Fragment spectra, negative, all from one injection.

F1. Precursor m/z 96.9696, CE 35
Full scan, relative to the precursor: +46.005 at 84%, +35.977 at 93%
60.9928	999	CHO3-
69.0693	80
70.9086	84
78.9586	659	CClO2-
94.9699	86
Result: The ion is CH2ClO3-. This scan alone may not settle the call. (p = 0.91). Observed at 897 s.

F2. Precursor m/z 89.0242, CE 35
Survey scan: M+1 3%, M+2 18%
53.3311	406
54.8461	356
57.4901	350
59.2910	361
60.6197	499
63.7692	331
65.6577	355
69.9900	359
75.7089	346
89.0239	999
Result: The ion is C3H5O3-. May be an in-source fragment. Much of the strong signal is not assigned to this ion. Observed at 898 s.

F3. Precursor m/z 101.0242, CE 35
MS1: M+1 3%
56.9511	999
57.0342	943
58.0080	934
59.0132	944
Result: The ion is C4H5O3-. This scan alone may not settle the call. Much of the strong signal is not assigned to this ion. Observed at 898 s.

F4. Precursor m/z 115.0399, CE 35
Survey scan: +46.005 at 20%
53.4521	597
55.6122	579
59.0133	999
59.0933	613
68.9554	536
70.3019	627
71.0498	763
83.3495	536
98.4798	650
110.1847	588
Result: Tentative composition C5H7O3-. Much of the strong signal is not assigned to this ion. Observed at 899 s.

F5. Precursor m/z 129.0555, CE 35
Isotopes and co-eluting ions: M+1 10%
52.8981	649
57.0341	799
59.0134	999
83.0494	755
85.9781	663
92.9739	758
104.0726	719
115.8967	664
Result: Tentative composition C6H9O3-. Much of the strong signal is not assigned to this ion. Observed at 899 s.

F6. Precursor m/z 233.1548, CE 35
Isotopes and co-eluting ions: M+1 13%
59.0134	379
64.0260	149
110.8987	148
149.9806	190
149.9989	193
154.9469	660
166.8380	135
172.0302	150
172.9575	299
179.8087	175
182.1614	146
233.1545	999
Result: Tentative composition C15H21O2-. This scan alone may not settle the call. Much of the strong signal is not assigned to this ion. Observed at 900 s.

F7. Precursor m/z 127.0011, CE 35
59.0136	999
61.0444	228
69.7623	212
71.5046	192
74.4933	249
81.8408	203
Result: Tentative composition C3H4NaO4-. Another ion of the same compound would help confirm this. Observed at 901 s.

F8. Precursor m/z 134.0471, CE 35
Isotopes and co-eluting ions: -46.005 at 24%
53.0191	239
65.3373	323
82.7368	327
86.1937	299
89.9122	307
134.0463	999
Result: The ion is C5H4N5-. This scan alone may not settle the call. Much of the strong signal is not assigned to this ion. Observed at 901 s.

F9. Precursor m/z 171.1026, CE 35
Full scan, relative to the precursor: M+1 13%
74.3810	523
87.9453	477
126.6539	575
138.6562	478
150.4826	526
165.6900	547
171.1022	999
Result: Tentative composition C9H15O3-. This scan alone may not settle the call. Much of the strong signal is not assigned to this ion. Observed at 901 s.

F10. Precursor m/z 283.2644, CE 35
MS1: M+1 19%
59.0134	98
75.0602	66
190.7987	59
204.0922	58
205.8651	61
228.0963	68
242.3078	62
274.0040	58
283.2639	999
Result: The ion is C18H35O2-. Observed at 903 s.

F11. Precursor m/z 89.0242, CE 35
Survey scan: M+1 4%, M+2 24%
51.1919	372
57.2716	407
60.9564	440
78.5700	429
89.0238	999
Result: The ion is C3H5O3-. May be an in-source fragment. Much of the strong signal is not assigned to this ion. Observed at 903 s.

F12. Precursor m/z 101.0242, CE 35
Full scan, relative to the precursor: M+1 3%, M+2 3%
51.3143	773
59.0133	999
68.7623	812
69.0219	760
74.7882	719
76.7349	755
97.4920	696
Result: The ion is C4H5O3-. This scan alone may not settle the call. Much of the strong signal is not assigned to this ion. Observed at 903 s.

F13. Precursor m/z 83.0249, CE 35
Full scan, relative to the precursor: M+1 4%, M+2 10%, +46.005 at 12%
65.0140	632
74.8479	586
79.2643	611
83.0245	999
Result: Tentative composition C3H3N2O-. This scan alone may not settle the call. Observed at 904 s.

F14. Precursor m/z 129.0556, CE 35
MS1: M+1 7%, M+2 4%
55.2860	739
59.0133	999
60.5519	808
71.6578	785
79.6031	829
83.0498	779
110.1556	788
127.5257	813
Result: The ion is C6H9O3-. This scan alone may not settle the call. Much of the strong signal is not assigned to this ion. Observed at 904 s.

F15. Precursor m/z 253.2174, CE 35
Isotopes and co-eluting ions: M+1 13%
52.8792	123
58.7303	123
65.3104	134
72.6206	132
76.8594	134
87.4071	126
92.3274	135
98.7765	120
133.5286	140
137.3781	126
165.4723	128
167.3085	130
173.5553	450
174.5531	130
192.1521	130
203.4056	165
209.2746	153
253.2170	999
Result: Tentative composition C16H29O2-. This scan alone may not settle the call. Much of the strong signal is not assigned to this ion. Observed at 904 s.

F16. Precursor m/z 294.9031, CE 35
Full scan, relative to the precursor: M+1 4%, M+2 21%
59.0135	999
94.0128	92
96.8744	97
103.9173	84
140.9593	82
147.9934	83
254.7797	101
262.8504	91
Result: Likely salt cluster ion: C4H6O8ClK2-. This scan alone may not settle the call. (p = 0.95). Observed at 904 s.

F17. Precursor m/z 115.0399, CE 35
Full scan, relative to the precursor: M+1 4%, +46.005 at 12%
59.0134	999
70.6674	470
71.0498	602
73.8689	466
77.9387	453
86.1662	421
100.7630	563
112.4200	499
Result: Tentative composition C5H7O3-. Much of the strong signal is not assigned to this ion. Observed at 905 s.

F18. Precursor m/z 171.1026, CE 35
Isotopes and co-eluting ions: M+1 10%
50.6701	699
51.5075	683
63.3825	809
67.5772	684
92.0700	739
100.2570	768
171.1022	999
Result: Tentative composition C9H15O3-. This scan alone may not settle the call. Much of the strong signal is not assigned to this ion. Observed at 906 s.

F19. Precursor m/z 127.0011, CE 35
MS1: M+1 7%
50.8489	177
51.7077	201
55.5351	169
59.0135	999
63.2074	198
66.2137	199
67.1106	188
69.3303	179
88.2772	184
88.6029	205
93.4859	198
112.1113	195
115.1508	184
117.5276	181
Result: Tentative composition C3H4NaO4-. Another ion of the same compound would help confirm this. Much of the strong signal is not assigned to this ion. Observed at 906 s.

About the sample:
Source: Vibrio cholerae
MS platform: Thermo Fusion Orbitrap
Study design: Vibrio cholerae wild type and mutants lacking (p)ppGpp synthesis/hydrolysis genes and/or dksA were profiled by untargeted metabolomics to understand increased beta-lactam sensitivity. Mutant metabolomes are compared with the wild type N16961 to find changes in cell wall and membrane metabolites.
Material: bacterial cells
Method: hilic neg
Genotype: wild type
Strain: N16961 background
Sample metadata: sample source: Bacterial origin
Project: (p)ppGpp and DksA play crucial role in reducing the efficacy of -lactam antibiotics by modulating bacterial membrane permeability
